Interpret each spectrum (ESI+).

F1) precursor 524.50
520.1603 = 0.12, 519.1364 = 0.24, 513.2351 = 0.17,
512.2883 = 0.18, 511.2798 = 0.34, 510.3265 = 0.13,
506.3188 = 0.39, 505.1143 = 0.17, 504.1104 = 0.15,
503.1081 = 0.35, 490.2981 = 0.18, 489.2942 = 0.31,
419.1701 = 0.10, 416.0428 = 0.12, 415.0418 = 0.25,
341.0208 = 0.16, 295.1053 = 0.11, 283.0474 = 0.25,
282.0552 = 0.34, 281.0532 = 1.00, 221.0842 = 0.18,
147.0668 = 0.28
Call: Reads as siloxane background ion. This scan alone may not settle the call. (p = 0.93). Retention time: 453 s.

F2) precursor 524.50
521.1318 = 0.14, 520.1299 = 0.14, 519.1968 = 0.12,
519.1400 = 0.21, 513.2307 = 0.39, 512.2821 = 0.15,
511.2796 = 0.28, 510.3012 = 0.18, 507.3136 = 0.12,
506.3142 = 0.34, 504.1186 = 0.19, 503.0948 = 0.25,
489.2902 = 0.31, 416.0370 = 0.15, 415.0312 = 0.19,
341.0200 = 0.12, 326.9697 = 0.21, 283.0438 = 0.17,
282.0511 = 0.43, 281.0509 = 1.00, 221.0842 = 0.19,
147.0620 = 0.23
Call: Reads as siloxane background ion. This scan alone may not settle the call. (p = 0.93). Retention time: 455 s.

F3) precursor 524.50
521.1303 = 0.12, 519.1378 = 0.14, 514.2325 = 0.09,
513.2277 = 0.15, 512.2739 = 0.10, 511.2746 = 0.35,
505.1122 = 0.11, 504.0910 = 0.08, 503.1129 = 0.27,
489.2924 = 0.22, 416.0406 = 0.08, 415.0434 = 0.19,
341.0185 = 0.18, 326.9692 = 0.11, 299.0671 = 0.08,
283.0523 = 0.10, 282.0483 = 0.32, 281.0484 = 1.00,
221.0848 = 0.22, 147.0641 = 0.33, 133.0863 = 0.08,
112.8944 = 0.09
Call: Reads as siloxane background ion. (p = 0.95). Retention time: 454 s.

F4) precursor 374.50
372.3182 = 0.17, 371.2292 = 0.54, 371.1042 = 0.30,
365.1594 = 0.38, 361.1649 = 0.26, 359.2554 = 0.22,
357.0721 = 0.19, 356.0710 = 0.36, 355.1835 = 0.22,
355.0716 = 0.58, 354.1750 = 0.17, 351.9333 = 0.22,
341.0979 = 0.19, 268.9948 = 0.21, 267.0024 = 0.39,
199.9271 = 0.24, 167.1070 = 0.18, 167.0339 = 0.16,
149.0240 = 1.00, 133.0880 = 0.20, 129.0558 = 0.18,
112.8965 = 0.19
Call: Reads as siloxane background ion. This scan alone may not settle the call. (p = 0.93). Retention time: 458 s.

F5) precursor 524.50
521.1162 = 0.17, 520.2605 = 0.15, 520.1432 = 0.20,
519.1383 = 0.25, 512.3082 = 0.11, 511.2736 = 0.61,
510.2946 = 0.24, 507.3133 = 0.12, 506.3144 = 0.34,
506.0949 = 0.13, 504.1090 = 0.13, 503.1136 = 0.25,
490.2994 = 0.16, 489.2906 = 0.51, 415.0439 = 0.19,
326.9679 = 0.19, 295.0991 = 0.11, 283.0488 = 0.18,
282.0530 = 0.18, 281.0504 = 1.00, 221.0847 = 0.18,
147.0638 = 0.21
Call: Reads as siloxane background ion. This scan alone may not settle the call. (p = 0.93). Retention time: 448 s.

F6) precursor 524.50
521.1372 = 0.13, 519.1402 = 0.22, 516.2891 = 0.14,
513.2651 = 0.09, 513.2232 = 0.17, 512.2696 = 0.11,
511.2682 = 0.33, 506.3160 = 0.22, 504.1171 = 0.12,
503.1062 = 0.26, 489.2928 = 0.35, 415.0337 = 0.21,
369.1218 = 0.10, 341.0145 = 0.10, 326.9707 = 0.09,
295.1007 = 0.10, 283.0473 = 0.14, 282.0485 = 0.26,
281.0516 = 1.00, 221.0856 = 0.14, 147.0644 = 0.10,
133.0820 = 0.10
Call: Reads as siloxane background ion. This scan alone may not settle the call. (p = 0.93). Retention time: 452 s.

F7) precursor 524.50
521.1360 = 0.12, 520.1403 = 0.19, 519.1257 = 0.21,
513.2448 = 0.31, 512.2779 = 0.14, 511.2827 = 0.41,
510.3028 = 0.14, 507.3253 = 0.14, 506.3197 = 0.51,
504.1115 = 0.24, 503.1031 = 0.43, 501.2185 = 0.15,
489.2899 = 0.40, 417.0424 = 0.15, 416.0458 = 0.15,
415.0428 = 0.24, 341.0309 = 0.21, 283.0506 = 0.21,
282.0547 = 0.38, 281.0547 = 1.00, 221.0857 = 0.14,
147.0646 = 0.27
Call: Reads as siloxane background ion. This scan alone may not settle the call. (p = 0.93). Retention time: 452 s.

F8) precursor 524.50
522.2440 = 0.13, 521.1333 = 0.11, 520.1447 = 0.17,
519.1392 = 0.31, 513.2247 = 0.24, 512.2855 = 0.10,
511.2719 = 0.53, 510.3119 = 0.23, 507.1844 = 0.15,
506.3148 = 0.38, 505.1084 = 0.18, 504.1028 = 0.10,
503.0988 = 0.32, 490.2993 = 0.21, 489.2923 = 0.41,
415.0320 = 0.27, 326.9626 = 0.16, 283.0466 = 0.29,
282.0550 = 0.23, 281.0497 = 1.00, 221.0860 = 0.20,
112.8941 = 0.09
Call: Reads as siloxane background ion. This scan alone may not settle the call. (p = 0.93). Retention time: 451 s.

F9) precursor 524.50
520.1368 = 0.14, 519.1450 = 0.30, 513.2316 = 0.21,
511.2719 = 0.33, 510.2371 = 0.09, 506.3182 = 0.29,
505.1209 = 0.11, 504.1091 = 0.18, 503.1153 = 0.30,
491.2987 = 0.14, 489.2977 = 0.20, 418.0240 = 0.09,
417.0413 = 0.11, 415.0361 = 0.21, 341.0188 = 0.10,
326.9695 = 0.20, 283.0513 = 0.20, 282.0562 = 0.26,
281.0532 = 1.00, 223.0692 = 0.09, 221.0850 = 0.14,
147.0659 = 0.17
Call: Reads as siloxane background ion. This scan alone may not settle the call. (p = 0.93). Retention time: 456 s.

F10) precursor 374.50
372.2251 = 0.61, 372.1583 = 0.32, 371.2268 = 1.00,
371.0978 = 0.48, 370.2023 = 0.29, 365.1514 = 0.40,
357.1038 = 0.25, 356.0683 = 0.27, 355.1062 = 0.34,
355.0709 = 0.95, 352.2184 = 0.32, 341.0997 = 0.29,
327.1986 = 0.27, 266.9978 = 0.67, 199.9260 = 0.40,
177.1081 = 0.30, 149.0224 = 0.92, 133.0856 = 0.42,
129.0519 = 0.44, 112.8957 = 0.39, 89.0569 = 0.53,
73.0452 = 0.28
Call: Reads as siloxane background ion. This scan alone may not settle the call. (p = 0.93). Retention time: 453 s.

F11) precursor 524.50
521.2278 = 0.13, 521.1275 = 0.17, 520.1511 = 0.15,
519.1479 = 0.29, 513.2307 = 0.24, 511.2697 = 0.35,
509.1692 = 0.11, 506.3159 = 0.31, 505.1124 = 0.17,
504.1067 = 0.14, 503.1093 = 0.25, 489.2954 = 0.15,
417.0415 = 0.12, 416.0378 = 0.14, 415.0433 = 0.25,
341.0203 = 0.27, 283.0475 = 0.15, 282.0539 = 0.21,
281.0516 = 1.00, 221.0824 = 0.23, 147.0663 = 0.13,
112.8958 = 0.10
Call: Reads as siloxane background ion. This scan alone may not settle the call. (p = 0.93). Retention time: 457 s.

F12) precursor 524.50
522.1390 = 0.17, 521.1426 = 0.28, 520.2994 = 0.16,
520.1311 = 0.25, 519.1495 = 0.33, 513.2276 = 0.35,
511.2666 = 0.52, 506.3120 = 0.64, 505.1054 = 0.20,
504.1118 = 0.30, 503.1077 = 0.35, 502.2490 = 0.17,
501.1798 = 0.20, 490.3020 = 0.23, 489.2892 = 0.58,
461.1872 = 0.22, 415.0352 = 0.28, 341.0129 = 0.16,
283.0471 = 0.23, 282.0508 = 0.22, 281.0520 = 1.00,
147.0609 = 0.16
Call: Reads as siloxane background ion. This scan alone may not settle the call. (p = 0.93). Retention time: 456 s.

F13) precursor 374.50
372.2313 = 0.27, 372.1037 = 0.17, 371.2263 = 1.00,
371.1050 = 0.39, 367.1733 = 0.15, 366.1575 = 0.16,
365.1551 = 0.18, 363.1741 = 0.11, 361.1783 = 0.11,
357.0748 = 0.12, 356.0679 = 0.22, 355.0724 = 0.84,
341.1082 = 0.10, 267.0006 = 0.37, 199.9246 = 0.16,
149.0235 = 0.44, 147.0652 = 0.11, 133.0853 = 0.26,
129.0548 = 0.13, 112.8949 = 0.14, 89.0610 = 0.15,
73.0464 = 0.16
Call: Reads as siloxane background ion. This scan alone may not settle the call. (p = 0.93). Retention time: 451 s.

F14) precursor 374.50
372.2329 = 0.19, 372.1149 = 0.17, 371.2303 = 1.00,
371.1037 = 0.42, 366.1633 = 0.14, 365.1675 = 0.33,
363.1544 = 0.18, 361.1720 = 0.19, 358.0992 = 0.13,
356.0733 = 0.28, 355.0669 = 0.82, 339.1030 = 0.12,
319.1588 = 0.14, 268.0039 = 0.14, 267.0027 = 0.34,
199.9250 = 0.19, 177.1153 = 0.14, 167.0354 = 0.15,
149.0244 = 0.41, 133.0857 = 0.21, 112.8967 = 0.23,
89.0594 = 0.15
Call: Reads as siloxane background ion. This scan alone may not settle the call. (p = 0.93). Retention time: 452 s.

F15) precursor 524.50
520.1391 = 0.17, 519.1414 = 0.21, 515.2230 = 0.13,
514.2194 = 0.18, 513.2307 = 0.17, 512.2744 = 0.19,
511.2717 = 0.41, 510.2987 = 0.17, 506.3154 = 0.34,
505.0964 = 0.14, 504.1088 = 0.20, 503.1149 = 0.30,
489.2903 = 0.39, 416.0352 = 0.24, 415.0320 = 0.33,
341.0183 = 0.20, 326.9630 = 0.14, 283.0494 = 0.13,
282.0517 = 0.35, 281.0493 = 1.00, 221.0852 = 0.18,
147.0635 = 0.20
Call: Reads as siloxane background ion. (p = 0.95). Retention time: 450 s.

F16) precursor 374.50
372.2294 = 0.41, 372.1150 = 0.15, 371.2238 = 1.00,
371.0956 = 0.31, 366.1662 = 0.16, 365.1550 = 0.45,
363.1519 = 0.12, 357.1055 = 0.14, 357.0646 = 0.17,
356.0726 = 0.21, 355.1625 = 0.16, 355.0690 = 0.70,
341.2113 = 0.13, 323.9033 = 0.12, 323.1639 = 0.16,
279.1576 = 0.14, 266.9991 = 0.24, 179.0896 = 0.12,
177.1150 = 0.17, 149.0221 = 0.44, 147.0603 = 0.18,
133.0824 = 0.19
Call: Reads as siloxane background ion. This scan alone may not settle the call. (p = 0.93). Retention time: 454 s.

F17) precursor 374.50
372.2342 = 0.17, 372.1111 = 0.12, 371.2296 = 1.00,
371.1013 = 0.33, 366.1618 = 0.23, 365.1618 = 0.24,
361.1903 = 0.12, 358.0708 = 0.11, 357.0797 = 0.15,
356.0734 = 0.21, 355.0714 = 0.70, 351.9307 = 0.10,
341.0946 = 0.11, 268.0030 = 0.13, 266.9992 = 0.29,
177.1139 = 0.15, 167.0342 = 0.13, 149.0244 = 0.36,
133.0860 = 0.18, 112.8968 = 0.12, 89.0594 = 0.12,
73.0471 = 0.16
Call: Reads as siloxane background ion. This scan alone may not settle the call. (p = 0.93). Retention time: 450 s.

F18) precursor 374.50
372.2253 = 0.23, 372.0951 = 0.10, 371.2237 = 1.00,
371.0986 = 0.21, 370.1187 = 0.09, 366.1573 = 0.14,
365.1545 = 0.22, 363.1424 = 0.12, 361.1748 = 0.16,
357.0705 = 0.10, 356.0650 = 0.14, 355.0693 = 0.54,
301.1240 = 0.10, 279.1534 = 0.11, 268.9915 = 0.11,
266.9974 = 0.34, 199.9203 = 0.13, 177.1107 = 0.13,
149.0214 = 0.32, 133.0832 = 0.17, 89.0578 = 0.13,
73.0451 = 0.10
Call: Reads as siloxane background ion. This scan alone may not settle the call. (p = 0.93). Retention time: 449 s.

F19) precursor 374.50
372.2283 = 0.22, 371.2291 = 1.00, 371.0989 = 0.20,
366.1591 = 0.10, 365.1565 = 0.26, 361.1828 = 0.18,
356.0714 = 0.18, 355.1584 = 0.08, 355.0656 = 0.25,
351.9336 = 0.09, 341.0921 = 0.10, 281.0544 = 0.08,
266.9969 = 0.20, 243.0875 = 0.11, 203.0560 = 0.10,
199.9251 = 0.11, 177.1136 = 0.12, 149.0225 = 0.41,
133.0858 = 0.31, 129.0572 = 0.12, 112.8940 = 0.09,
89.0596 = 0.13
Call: Reads as siloxane background ion. This scan alone may not settle the call. (p = 0.93). Retention time: 449 s.

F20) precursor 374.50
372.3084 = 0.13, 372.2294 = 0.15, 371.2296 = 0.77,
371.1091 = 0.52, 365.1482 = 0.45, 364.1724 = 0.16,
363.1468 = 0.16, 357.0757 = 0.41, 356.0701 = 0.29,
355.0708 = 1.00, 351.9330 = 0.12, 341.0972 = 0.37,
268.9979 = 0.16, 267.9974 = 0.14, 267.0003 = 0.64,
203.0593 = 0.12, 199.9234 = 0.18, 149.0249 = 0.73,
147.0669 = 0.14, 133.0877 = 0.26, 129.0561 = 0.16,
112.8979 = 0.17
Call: Reads as siloxane background ion. This scan alone may not settle the call. (p = 0.93). Retention time: 455 s.

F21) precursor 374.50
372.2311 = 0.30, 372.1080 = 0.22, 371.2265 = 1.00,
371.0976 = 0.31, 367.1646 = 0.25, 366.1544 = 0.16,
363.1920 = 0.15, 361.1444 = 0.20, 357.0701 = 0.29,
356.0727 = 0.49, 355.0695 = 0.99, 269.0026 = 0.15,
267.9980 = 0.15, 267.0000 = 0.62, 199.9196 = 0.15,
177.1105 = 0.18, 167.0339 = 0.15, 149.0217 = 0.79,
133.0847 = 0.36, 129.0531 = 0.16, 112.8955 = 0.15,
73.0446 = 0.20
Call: Reads as siloxane background ion. This scan alone may not settle the call. (p = 0.93). Retention time: 452 s.

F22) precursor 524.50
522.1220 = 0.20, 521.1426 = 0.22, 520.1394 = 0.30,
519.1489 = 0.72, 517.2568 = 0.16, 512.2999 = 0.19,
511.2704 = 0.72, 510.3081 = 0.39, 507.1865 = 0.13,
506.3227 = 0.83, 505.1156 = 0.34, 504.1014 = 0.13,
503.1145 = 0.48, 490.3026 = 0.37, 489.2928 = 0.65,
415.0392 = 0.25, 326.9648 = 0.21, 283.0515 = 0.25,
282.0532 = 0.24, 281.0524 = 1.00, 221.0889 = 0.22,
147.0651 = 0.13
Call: Reads as siloxane background ion. This scan alone may not settle the call. (p = 0.93). Retention time: 449 s.

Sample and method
Organism or sample type: Homo sapiens
MS platform: TripleTOF 5600+
Study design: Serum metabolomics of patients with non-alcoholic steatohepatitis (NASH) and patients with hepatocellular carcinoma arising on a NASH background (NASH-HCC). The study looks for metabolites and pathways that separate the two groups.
Material: serum
Clinical group: NASH without carcinoma
Method: SWATH positive mode
Data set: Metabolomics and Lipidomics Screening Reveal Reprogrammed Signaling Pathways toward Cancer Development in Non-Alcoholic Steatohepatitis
